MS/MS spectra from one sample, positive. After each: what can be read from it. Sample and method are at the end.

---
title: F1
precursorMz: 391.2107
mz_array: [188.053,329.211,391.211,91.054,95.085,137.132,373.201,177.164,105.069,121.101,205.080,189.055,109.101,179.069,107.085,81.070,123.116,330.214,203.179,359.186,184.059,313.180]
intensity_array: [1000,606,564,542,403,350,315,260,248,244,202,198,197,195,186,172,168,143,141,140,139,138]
ann: [null,"C21H29O3+","C22H31O6+ (precursor)","C7H7+","C7H11+",null,"C22H29O5+",null,"C8H9+","C9H13+",null,null,"C8H13+","C10H11O3+","C8H11+","C6H9+","C9H15+",null,"C15H23+","C21H27O5+",null,"C20H25O3+"]
Ion C22H31O6+, likely [M+H]+ of C22H30O6; structure open. (p = 0.85). Elutes at 10.5 min.

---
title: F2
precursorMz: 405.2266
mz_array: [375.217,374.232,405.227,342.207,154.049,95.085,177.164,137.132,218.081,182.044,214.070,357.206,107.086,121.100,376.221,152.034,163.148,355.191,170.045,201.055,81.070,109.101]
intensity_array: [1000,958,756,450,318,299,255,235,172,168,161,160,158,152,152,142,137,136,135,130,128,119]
Losses from the precursor: CH2O to 375.217. Small ions: 163.148 C12H19+, 109.101 C8H13+, 107.086 C8H11+, 95.085 C7H11+, 81.070 C6H9+. Formula: undetermined. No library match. Elutes at 10.2 min.

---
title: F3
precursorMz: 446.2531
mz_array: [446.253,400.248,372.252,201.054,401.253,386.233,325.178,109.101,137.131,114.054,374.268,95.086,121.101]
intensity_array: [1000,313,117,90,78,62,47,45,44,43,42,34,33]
ann: ["C25H36NO6+ (precursor)","C24H34NO4+","C23H34NO3+","C12H9O3+",null,"C23H32NO4+","C21H25O3+","C8H13+",null,"C5H8NO2+","C23H36NO3+","C7H11+","C9H13+"]
Ion C25H36NO6+, likely [M+H]+ of C25H35NO6; structure open. (p = 0.88). Elutes at 10.3 min.

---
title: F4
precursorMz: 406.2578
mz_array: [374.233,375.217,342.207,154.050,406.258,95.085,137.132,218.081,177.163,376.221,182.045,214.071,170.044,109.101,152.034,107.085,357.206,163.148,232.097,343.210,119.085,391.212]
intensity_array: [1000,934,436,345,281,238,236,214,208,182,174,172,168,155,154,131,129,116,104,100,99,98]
ann: ["C22H32NO4+","C22H31O5+","C21H28NO3+","C7H8NO3+","C23H36NO5+ (precursor)","C7H11+",null,"C12H12NO3+",null,null,"C8H8NO4+","C9H12NO5+","C7H8NO4+","C8H13+","C7H6NO3+","C8H11+","C22H29O4+","C12H19+","C13H14NO3+",null,"C9H11+",null]
Ion formula probably C23H36NO5+. (p = 0.65). Elutes at 10.2 min.

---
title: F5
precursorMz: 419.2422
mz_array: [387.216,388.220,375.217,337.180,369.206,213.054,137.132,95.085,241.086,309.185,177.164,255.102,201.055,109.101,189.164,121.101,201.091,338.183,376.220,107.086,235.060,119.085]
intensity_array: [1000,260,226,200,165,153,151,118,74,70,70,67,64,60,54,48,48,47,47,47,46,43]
ann: ["C23H31O5+",null,"C22H31O5+","C22H25O3+","C23H29O4+","C13H9O3+",null,"C7H11+",null,"C21H25O2+",null,null,"C12H9O3+","C8H13+","C14H21+","C9H13+","C13H13O2+",null,null,"C8H11+","C12H11O5+","C9H11+"]
Ion C24H35O6+, likely [M+H]+ of C24H34O6; structure open. (p = 0.79). Elutes at 10.2 min.

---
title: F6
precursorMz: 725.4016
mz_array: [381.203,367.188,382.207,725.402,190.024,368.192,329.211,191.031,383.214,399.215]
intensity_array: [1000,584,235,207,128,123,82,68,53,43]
ann: [null,null,null,"C43H58NaO8+ (precursor)",null,null,"C21H29O3+","C8H8NaO4+",null,null]
Ion formula probably C43H58NaO8+. Another ion of the same compound would help confirm this. (p = 0.75). Elutes at 10.9 min.

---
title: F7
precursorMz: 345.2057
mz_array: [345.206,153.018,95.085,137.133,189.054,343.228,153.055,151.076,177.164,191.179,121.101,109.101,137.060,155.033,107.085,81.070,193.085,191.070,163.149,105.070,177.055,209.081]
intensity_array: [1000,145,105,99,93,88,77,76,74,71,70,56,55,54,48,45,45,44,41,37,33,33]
ann: ["C21H29O4+ (precursor)","C7H5O4+","C7H11+",null,"C11H9O3+",null,"C8H9O3+","C9H11O2+",null,"C14H23+","C9H13+","C8H13+","C8H9O2+","C7H7O4+","C8H11+","C6H9+","C11H13O3+","C11H11O3+","C12H19+","C8H9+","C10H9O3+","C11H13O4+"]
Ion C21H29O4+, likely [M+H]+ of C21H28O4; structure open. (p = 0.87). Elutes at 11.1 min.

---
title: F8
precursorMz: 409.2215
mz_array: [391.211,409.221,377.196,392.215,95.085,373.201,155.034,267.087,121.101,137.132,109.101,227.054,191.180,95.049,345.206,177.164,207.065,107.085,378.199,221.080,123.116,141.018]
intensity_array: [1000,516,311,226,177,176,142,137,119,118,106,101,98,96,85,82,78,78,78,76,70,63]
ann: ["C22H31O6+","C22H33O7+ (precursor)","C21H29O6+",null,"C7H11+","C22H29O5+","C7H7O4+","C13H15O6+","C9H13+",null,"C8H13+","C10H11O6+","C14H23+","C6H7O+","C21H29O4+",null,"C11H11O4+","C8H11+",null,"C12H13O4+","C9H15+","C6H5O4+"]
Ion C22H33O7+, likely [M+H]+ of C22H32O7; structure open. (p = 0.79). Elutes at 11.0 min.

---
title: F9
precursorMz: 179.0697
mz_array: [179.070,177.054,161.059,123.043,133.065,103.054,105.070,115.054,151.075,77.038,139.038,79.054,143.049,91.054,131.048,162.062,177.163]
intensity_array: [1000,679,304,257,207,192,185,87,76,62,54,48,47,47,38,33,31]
ann: ["C10H11O3+ (precursor)",null,"C10H9O2+","C7H7O2+","C9H9O+","C8H7+","C8H9+","C9H7+","C9H11O2+","C6H5+","C7H7O3+","C6H7+","C10H7O+","C7H7+","C9H7O+",null,null]
Composition C10H11O3+; not identified further. (p = 1.00). Elutes at 10.9 min.

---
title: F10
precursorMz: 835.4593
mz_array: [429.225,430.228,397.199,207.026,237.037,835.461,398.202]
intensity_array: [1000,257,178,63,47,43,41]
ann: [null,null,null,"C8H8NaO5+","C9H10NaO6+","C46H68NaO12+ (precursor)",null]
Ion formula probably C46H68NaO12+. (p = 0.86). Elutes at 10.2 min.

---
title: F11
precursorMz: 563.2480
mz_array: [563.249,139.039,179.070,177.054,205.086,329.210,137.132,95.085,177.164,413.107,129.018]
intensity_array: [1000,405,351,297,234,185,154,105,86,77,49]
Small ions: 95.085 C7H11+. Tentative formulas, best first: C29H39O11+ (100% of fragment height). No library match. Elutes at 10.8 min.

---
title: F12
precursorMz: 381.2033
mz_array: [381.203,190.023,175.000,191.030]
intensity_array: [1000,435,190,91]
ann: ["C22H30NaO4+ (precursor)",null,"C7H4NaO4+",null]
Ion formula probably C22H30NaO4+. (p = 0.84). Elutes at 11.0 min.
Ranked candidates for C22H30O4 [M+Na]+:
- 0.07 COC1=CC(=O)C(O)=C(CC=C(C)CCC2=C(C)CCCC2(C)C)C1=O
- 0.04 COC1=CC(=O)C(O)=C(CC=C(C)CCC=C(C)CCC=C(C)C)C1=O
- 0.89 something else

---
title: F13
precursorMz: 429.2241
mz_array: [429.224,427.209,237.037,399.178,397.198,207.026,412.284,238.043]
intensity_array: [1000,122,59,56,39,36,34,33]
ann: ["C23H34NaO6+ (precursor)",null,"C9H10NaO6+","C21H28NaO6+","C22H30NaO5+","C8H8NaO5+",null,null]
Ion formula probably C23H34NaO6+. (p = 0.61). Elutes at 10.6 min.

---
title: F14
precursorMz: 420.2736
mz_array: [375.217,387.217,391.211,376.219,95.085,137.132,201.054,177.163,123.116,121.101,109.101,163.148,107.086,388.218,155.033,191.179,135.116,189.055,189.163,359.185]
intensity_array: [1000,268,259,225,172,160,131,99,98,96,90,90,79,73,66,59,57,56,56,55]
ann: ["C22H31O5+",null,null,null,"C7H11+",null,"C12H9O3+",null,"C9H15+","C9H13+","C8H13+","C12H19+","C8H11+",null,"C7H7O4+","C14H23+","C10H15+","C11H9O3+","C14H21+",null]
Ion formula probably C24H38NO5+. (p = 0.58). Elutes at 10.4 min.

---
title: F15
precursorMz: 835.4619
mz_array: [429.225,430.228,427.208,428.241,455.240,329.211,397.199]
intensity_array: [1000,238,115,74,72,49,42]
Ion formula probably C46H68NaO12+. (p = 0.86). Elutes at 10.8 min.

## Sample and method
Organism: Ircinia (sponge)
Study design: Marine sponges of many genera from several tropical locations were profiled by LC-MS/MS to study bromotyrosine alkaloids and their link to the microbiome. The design is observational, comparing sponge genera, with technical replicate injections per specimen.
This injection: material: frozen sponge tissue; method: C18 reversed phase, positive ESI, Bruker ImpactII Qq-TOF; extract: dichloromethane-methanol (1:1); setting: Solomon Islands
Project: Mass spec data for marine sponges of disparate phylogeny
